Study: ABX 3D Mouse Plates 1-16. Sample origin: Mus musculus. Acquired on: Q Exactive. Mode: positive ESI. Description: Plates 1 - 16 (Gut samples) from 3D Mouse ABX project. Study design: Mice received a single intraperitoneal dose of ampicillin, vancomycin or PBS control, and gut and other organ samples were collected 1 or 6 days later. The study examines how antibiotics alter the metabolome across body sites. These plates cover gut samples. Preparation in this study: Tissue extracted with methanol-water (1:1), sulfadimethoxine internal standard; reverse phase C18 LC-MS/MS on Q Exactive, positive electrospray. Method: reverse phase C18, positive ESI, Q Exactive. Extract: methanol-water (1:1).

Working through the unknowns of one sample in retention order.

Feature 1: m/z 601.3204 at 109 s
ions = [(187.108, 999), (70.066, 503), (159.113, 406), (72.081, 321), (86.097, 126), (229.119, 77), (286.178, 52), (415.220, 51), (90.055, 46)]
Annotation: Tentative composition C26H45N6O10+. This ion alone may not settle the call. (p = 0.57).
Peak formulas, by exact mass: m/z 415.220 C18H31N4O7+; m/z 187.108 C8H15N2O3+; m/z 159.113 C7H15N2O2+; m/z 90.055 C3H8NO2+; m/z 86.097 C5H12N+; m/z 72.081 C4H10N+; m/z 70.066 C4H8N+

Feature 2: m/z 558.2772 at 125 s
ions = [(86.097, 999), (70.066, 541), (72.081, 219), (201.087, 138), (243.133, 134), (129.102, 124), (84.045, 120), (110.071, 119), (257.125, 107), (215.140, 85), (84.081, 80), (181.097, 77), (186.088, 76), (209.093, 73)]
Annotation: Fragments with one fitting formula: 110.071 C5H8N3+, 86.097 C5H12N+, 84.081 C5H10N+, 84.045 C4H6NO+, 72.081 C4H10N+, 70.066 C4H8N+. Formula: undetermined. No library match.

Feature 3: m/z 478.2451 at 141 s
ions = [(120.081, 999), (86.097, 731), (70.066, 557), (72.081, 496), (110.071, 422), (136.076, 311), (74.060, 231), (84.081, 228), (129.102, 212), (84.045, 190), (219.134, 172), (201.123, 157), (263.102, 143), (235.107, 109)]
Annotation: Fragments with one fitting formula: 136.076 C8H10NO+, 120.081 C8H10N+, 110.071 C5H8N3+, 86.097 C5H12N+, 84.081 C5H10N+, 84.045 C4H6NO+, 74.060 C3H8NO+, 72.081 C4H10N+, 70.066 C4H8N+. Tentative formulas, best first: C26H32N5O4+ (score 0.13, explains 100%). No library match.

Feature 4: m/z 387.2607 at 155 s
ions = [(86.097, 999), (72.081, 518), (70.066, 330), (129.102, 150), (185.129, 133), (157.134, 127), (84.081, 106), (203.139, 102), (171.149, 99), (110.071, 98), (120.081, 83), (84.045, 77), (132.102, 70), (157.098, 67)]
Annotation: C18H35N4O5+; most likely C18H34N4O5 as [M+H]+. No structure assigned. (p = 0.90).
Peak formulas, by exact mass: m/z 203.139 C9H19N2O3+; m/z 185.129 C9H17N2O2+; m/z 171.149 C9H19N2O+; m/z 157.134 C8H17N2O+; m/z 157.098 C7H13N2O2+; m/z 132.102 C6H14NO2+; m/z 120.081 C8H10N+; m/z 110.071 C5H8N3+; m/z 86.097 C5H12N+; m/z 84.081 C5H10N+; m/z 84.045 C4H6NO+; m/z 72.081 C4H10N+; m/z 70.066 C4H8N+
Candidates for C18H34N4O5 [M+H]+, with the chance of each: CCC(C)C(N)C(=O)NC(C)C(=O)NC(C)C(=O)NC(C(=O)O)C(C)CC (9%); CCC(C)C(NC(=O)C(NC(=O)C(C)NC(=O)C(C)N)C(C)CC)C(=O)O (6%); CCC(C)C(NC(=O)C(C)NC(=O)C(C)NC(=O)C(N)CC(C)C)C(=O)O (in silico) (3%); none of these (82%)

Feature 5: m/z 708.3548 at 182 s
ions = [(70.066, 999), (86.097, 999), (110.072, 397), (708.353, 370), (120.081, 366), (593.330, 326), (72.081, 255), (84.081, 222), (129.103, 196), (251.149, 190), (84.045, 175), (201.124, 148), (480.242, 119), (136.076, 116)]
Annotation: Fragments with one fitting formula: 136.076 C8H10NO+, 120.081 C8H10N+, 110.072 C5H8N3+, 86.097 C5H12N+, 84.081 C5H10N+, 84.045 C4H6NO+, 72.081 C4H10N+, 70.066 C4H8N+. Formula: undetermined. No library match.

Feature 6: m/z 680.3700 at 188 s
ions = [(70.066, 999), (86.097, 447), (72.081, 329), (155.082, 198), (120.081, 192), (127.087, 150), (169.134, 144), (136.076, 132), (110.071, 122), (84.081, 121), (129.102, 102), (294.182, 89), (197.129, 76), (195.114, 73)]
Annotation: Fragments with one fitting formula: 169.134 C9H17N2O+, 155.082 C7H11N2O2+, 136.076 C8H10NO+, 127.087 C6H11N2O+, 120.081 C8H10N+, 110.071 C5H8N3+, 86.097 C5H12N+, 84.081 C5H10N+, 72.081 C4H10N+, 70.066 C4H8N+. Formula: undetermined. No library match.

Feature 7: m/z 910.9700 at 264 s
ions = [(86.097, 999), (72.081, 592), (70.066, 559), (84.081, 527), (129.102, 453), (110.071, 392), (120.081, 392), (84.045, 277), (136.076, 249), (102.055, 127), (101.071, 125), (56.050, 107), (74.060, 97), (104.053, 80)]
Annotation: Fragments with one fitting formula: 136.076 C8H10NO+, 120.081 C8H10N+, 110.071 C5H8N3+, 102.055 C4H8NO2+, 101.071 C4H9N2O+, 86.097 C5H12N+, 84.081 C5H10N+, 84.045 C4H6NO+, 74.060 C3H8NO+, 72.081 C4H10N+, 70.066 C4H8N+, 56.050 C3H6N+. Formula: undetermined. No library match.

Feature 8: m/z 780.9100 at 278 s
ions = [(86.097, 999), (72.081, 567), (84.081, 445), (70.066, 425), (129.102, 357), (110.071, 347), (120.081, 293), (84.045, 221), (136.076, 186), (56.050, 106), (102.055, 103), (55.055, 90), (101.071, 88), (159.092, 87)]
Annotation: Fragments with one fitting formula: 159.092 C10H11N2+, 136.076 C8H10NO+, 120.081 C8H10N+, 110.071 C5H8N3+, 102.055 C4H8NO2+, 101.071 C4H9N2O+, 86.097 C5H12N+, 84.081 C5H10N+, 84.045 C4H6NO+, 72.081 C4H10N+, 70.066 C4H8N+, 56.050 C3H6N+, 55.055 C4H7+. Formula: undetermined. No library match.

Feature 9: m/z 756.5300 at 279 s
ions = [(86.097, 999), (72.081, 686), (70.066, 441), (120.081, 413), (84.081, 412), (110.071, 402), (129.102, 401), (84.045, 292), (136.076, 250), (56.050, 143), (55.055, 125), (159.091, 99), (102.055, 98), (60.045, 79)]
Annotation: Fragments with one fitting formula: 159.091 C10H11N2+, 136.076 C8H10NO+, 120.081 C8H10N+, 110.071 C5H8N3+, 102.055 C4H8NO2+, 86.097 C5H12N+, 84.081 C5H10N+, 84.045 C4H6NO+, 72.081 C4H10N+, 70.066 C4H8N+, 60.045 C2H6NO+, 56.050 C3H6N+, 55.055 C4H7+. Formula: undetermined. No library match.

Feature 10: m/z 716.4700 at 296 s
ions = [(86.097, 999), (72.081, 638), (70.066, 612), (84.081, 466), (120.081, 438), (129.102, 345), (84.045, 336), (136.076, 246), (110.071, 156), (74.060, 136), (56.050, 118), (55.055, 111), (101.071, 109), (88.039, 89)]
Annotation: Fragments with one fitting formula: 136.076 C8H10NO+, 120.081 C8H10N+, 110.071 C5H8N3+, 101.071 C4H9N2O+, 88.039 C3H6NO2+, 86.097 C5H12N+, 84.081 C5H10N+, 84.045 C4H6NO+, 74.060 C3H8NO+, 72.081 C4H10N+, 70.066 C4H8N+, 56.050 C3H6N+, 55.055 C4H7+. Formula: undetermined. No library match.

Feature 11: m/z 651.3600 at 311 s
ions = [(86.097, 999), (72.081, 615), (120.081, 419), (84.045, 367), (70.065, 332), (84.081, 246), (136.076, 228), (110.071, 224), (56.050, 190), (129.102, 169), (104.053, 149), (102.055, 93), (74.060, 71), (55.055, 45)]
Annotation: Fragments with one fitting formula: 136.076 C8H10NO+, 120.081 C8H10N+, 110.071 C5H8N3+, 102.055 C4H8NO2+, 86.097 C5H12N+, 84.081 C5H10N+, 84.045 C4H6NO+, 74.060 C3H8NO+, 72.081 C4H10N+, 70.065 C4H8N+, 56.050 C3H6N+. Tentative formulas, best first: C32H51N4O10+ (score 0.09, explains 93%). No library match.

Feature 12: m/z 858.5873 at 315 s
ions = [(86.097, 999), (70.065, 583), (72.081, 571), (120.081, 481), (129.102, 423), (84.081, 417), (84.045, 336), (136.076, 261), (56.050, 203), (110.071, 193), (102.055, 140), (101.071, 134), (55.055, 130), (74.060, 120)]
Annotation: Fragments with one fitting formula: 136.076 C8H10NO+, 120.081 C8H10N+, 110.071 C5H8N3+, 102.055 C4H8NO2+, 101.071 C4H9N2O+, 86.097 C5H12N+, 84.081 C5H10N+, 84.045 C4H6NO+, 74.060 C3H8NO+, 72.081 C4H10N+, 70.065 C4H8N+, 56.050 C3H6N+, 55.055 C4H7+. Formula: undetermined. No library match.

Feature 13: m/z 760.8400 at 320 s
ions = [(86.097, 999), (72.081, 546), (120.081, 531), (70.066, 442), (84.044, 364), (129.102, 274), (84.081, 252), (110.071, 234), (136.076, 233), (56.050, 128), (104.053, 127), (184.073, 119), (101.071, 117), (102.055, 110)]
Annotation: Fragments with one fitting formula: 136.076 C8H10NO+, 120.081 C8H10N+, 110.071 C5H8N3+, 102.055 C4H8NO2+, 101.071 C4H9N2O+, 86.097 C5H12N+, 84.081 C5H10N+, 84.044 C4H6NO+, 72.081 C4H10N+, 70.066 C4H8N+, 56.050 C3H6N+. Formula: undetermined. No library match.

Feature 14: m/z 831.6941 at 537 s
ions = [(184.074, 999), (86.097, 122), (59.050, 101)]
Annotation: Tentative composition C47H96N2O7P+. This ion alone may not settle the call. (p = 0.83).
Peak formulas, by exact mass: m/z 184.074 C5H15NO4P+; m/z 86.097 C5H12N+; m/z 59.050 C3H7O+
